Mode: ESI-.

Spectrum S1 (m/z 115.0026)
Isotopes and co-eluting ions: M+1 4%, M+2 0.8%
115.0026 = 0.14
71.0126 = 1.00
Ion C4H3O4-, likely [M-H]- of C4H4O4; structure open. This scan alone may not settle the call. (p = 0.71). Elutes at 463 s. CE 30.
Peaks:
71.0126 = C3H3O2- (loss of CO2)
115.0026 = C4H3O4- (precursor)
Ranked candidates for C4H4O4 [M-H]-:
Fumaric acid, O=C(O)C=CC(=O)O 33%
2-oxooxetane-3-carboxylic acid, O=C(O)C1COC1=O 5%
3-hydroxy-4-oxobut-2-enoic acid, O=CC(O)=CC(=O)O 3%
not listed 59%

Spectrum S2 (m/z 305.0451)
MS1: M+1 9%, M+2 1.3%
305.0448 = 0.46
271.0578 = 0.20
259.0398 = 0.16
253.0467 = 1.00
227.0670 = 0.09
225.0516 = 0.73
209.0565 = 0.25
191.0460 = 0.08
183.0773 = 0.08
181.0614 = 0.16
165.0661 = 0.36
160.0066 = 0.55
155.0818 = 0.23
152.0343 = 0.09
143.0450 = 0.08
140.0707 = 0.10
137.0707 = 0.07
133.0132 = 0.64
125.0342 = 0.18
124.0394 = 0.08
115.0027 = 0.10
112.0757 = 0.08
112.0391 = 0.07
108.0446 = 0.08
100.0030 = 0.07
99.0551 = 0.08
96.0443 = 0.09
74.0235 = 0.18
Ion formula probably C10H13N2O7S-. (p = 0.81). Elutes at 463 s. CE 30.
Peaks:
74.0235 = C2H4NO2-
96.0443 = C5H6NO-
99.0551 = C4H7N2O-
100.0030 = C3H2NO3-
108.0446 = C6H6NO-
112.0391 = C5H6NO2-
112.0757 = C6H10NO-
115.0027 = C4H3O4-
124.0394 = C6H6NO2-
125.0342 = C5H5N2O2-
133.0132 = C4H5O5-
137.0707 = C7H9N2O-
140.0707 = C7H10NO2-
143.0450 = C5H7N2O3-
152.0343 = C7H6NO3-
155.0818 = C7H11N2O2-
160.0066 = C5H6NO3S-
165.0661 = C8H9N2O2-
181.0614 = C8H9N2O3-
183.0773 = C8H11N2O3-
227.0670 = C9H11N2O5- (loss of CH2O2S)
305.0448 = C10H13N2O7S- (precursor)

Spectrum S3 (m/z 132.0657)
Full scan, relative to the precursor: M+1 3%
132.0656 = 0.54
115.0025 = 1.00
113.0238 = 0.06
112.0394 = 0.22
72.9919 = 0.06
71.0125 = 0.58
Ion formula probably C5H10NO3-. Elutes at 463 s. CE 30.

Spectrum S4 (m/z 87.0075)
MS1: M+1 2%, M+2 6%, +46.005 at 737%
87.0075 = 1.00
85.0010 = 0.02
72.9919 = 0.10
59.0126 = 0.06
Ion formula probably C3H3O3-. (p = 0.72). Elutes at 460 s. CE 30.
Peaks:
59.0126 = C2H3O2- (loss of CO)
72.9919 = C2HO3- (loss of CH2)
Ranked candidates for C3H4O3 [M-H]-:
Pyruvic acid, CC(=O)C(=O)O 7%
1,4-dioxaspiro[2.2]pentan-2-ol, OC1OC12CO2 4%
not listed 89%

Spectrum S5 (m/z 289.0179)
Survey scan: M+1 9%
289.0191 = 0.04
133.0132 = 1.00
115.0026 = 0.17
Ion formula probably C10H9O10-. (p = 0.56). Elutes at 465 s. CE 30.
Peaks:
115.0026 = C4H3O4-
133.0132 = C4H5O5-
289.0191 = C10H9O10- (precursor)
Ranked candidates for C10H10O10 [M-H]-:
O=CCC1(O)CC(=O)OC(C(=O)O)CC(=O)OOC1=O 10%
1,4,7,10,13-pentaoxacyclopentadecane-2,5,8,11,14-pentone, O=C1COC(=O)COC(=O)COC(=O)COC(=O)CO1 4%
not listed 86%

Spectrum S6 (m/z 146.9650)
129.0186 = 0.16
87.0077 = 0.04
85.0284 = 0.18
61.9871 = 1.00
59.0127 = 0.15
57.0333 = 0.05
Reads as inorganic or metal-containing ion. This scan alone may not settle the call. (p = 0.77). Elutes at 462 s. CE 30.

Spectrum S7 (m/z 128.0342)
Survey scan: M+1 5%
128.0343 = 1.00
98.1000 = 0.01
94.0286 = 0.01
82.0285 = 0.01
Ion formula probably C5H6NO3-. Elutes at 461 s. CE 30.

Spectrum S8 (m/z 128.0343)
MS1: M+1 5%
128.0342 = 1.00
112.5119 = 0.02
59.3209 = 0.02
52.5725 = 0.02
Composition C5H6NO3-; not identified further. This scan alone may not settle the call. Elutes at 465 s. CE 30.

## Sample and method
Organism: Arabidopsis thaliana
Instrument: Thermo Q Exactive HF hybrid Orbitrap
Sample: material: plant tissue; method: HILIC amide, negative mode
Data set: Arabidopsis Nit1 knockout metabolomics
Accession: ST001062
